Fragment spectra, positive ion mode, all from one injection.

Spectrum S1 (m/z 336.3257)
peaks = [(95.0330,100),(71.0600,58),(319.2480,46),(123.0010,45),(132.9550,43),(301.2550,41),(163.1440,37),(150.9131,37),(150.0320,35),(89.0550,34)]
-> Formula: undetermined. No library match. Elutes at 2322 s.

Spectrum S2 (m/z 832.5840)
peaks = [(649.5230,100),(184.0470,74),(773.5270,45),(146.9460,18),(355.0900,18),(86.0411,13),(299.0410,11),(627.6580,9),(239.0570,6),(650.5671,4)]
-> Best ion formula, uncertain: C46H84NNaO8P+. Elutes at 2317 s.

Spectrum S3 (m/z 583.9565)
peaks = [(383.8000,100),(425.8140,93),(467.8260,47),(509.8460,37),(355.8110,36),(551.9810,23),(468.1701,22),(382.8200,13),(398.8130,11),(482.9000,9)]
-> Reads as inorganic or metal-containing ion. (p = 0.65). Elutes at 2319 s.

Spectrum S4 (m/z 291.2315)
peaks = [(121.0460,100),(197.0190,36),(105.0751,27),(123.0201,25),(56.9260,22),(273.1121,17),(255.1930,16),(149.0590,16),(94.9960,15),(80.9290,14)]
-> Best ion formula, uncertain: C19H31O2+. A better scan would help confirm this. Much of the strong signal is not assigned to this ion. Elutes at 2314 s.

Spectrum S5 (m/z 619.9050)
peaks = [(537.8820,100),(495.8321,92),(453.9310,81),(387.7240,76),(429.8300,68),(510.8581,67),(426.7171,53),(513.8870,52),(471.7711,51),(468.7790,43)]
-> Reads as inorganic or metal-containing ion. (p = 0.65). Elutes at 2311 s.

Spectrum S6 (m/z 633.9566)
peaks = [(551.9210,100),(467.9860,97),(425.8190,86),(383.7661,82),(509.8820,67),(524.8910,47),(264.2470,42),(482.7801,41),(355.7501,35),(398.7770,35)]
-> Reads as inorganic or metal-containing ion. (p = 0.65). Elutes at 2314 s.

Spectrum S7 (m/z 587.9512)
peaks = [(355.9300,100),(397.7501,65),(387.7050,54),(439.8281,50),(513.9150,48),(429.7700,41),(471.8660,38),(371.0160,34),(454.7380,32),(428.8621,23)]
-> Reads as inorganic or metal-containing ion. (p = 0.65). Elutes at 2318 s.

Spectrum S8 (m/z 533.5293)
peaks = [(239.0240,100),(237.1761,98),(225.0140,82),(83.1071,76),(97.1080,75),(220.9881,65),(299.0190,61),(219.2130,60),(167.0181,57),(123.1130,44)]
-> Best ion formula, uncertain: C36H69O2+. A better scan would help confirm this. Much of the strong signal is not assigned to this ion. Elutes at 2317 s.

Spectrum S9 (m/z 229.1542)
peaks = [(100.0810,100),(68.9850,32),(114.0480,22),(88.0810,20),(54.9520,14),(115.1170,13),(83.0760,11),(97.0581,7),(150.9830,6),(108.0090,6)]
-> Best ion formula, uncertain: C11H21N2O3+. A better scan would help confirm this. Much of the strong signal is not assigned to this ion. Elutes at 2321 s.

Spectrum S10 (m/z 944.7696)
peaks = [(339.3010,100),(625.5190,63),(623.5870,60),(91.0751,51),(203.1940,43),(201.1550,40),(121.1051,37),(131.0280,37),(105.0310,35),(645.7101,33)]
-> Best ion formula, uncertain: C61H102NO6+. Much of the strong signal is not assigned to this ion. Elutes at 2321 s.

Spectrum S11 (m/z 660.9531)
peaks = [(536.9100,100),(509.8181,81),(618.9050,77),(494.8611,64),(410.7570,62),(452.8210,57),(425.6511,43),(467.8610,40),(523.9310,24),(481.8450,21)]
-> Reads as inorganic or metal-containing ion. (p = 0.65). Elutes at 2318 s.

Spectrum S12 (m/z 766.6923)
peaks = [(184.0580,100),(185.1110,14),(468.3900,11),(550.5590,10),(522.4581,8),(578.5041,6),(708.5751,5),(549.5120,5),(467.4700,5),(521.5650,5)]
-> Best ion formula, uncertain: C47H92NO6+. Much of the strong signal is not assigned to this ion. Elutes at 2310 s.

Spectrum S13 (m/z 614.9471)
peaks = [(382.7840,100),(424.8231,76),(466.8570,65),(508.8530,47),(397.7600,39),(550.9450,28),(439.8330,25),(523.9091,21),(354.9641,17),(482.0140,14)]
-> Reads as inorganic or metal-containing ion. (p = 0.65). Elutes at 2315 s.

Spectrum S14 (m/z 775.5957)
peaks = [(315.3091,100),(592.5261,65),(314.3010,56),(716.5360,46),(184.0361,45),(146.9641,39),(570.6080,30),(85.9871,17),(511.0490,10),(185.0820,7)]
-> Best ion formula, uncertain: C42H84N2O8P+. Elutes at 2317 s.

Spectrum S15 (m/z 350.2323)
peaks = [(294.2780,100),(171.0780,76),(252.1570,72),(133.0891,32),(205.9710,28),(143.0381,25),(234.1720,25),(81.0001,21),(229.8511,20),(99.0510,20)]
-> Best ion formula, uncertain: C20H32NO4+. Much of the strong signal is not assigned to this ion. Elutes at 2318 s.

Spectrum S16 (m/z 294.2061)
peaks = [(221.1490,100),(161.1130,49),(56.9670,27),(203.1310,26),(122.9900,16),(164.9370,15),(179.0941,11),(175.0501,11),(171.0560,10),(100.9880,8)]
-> Best ion formula, uncertain: C17H28NO3+. Much of the strong signal is not assigned to this ion. Elutes at 2316 s.

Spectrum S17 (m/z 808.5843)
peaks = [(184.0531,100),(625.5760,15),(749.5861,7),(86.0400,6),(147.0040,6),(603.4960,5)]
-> Best ion formula, uncertain: C46H83NO8P+. A better scan would help confirm this. Elutes at 2309 s.

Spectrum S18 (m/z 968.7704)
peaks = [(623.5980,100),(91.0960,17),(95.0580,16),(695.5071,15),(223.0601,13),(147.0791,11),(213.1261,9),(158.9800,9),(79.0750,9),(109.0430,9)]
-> Best ion formula, uncertain: C63H102NO6+. (p = 0.81). Elutes at 2317 s.

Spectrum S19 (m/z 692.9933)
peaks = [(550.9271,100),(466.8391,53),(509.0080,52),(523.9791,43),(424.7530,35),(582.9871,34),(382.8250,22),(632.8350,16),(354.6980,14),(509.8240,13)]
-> Reads as inorganic or metal-containing ion. (p = 0.65). Elutes at 2320 s.

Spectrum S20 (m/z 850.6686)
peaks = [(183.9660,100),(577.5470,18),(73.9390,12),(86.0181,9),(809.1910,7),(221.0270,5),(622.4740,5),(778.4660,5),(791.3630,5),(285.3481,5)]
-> Best ion formula, uncertain: C50H93NO7P+. A better scan would help confirm this. Much of the strong signal is not assigned to this ion. Elutes at 2321 s.

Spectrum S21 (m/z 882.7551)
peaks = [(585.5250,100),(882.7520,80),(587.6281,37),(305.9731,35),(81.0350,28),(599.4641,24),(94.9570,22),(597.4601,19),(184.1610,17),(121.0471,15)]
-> Best ion formula, uncertain: C56H100NO6+. Elutes at 2319 s.

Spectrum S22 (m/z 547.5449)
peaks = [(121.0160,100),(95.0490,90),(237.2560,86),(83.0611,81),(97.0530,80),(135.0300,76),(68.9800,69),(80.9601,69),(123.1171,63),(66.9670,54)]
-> Formula: undetermined. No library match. Elutes at 2321 s.

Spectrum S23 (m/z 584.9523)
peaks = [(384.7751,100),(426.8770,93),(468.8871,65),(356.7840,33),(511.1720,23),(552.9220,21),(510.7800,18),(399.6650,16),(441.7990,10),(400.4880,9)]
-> Reads as inorganic or metal-containing ion. (p = 0.65). Elutes at 2307 s.

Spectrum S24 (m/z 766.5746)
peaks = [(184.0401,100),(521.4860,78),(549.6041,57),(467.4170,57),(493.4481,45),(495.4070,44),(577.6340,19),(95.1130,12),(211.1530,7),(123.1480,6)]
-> Best ion formula, uncertain: C44H81NO7P+. Elutes at 2314 s.

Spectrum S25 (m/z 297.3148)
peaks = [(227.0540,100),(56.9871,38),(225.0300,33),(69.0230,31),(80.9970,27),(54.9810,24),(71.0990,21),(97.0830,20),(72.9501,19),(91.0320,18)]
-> Formula: undetermined. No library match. Elutes at 2307 s.

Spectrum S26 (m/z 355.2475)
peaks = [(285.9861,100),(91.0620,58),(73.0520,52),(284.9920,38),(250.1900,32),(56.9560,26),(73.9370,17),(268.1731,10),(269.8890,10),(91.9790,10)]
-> Best ion formula, uncertain: C20H35O5+. This ion alone may not settle the call. Much of the strong signal is not assigned to this ion. Elutes at 2322 s.

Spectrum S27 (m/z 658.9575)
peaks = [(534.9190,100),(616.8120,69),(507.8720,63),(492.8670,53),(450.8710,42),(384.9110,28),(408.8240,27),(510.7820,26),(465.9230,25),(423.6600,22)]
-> Reads as inorganic or metal-containing ion. (p = 0.65). Elutes at 2314 s.

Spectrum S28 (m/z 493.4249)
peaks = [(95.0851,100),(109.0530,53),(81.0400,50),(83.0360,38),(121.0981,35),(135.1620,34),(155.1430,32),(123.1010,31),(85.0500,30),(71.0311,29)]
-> Best ion formula, uncertain: C31H57O4+. Elutes at 2320 s.

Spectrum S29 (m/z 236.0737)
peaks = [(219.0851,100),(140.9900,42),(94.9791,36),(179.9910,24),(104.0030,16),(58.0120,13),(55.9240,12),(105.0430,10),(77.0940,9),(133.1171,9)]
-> Best ion formula, uncertain: C12H14NO2S+. A better scan would help confirm this. Much of the strong signal is not assigned to this ion. Elutes at 2320 s.

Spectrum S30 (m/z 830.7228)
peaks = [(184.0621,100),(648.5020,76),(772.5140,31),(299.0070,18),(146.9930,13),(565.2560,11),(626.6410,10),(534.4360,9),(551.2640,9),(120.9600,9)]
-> Best ion formula, uncertain: C52H96NO6+. Much of the strong signal is not assigned to this ion. Elutes at 2310 s.

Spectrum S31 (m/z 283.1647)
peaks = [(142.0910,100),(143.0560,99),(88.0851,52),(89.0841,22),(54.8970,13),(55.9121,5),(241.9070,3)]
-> Best ion formula, uncertain: C14H23N2O4+. A better scan would help confirm this. Much of the strong signal is not assigned to this ion. Elutes at 2322 s.

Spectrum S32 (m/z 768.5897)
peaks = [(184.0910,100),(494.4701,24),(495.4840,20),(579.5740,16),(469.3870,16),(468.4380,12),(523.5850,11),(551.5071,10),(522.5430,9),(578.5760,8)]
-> Best ion formula, uncertain: C44H83NO7P+. A better scan would help confirm this. Much of the strong signal is not assigned to this ion. Elutes at 2321 s.

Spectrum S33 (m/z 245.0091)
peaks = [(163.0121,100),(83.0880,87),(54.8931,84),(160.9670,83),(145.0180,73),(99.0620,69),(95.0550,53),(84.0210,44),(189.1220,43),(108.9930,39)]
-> Formula: undetermined. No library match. Elutes at 2312 s.

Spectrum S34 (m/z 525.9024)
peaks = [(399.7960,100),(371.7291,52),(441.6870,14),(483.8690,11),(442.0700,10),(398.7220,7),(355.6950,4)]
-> Reads as inorganic or metal-containing ion. (p = 0.65). Elutes at 2311 s.

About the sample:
Sample origin: Homo sapiens
Instrument: Orbitrap Eclipse
Material: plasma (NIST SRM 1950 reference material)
Method: MS/MS in quadrupole linear ion trap
Dataset: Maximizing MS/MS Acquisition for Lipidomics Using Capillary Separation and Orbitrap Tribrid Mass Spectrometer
